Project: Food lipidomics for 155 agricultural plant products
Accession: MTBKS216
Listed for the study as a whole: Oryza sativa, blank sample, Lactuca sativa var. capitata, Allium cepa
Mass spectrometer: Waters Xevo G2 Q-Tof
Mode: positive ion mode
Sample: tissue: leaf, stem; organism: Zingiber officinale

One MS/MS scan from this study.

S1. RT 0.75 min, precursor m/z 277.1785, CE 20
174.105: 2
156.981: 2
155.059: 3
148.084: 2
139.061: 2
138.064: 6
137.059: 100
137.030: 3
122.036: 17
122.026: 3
Composition C17H25O3+; not identified further. A better scan would help confirm this. Confidence 0.96.
Candidates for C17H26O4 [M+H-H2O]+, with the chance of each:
  6-gingerol, CCCCCC(O)CC(=O)CCc1ccc(OC)c(O)c1 0.34
  not listed 0.66
Peak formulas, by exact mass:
  137.059 C8H9O2+
  122.036 C7H6O2+•
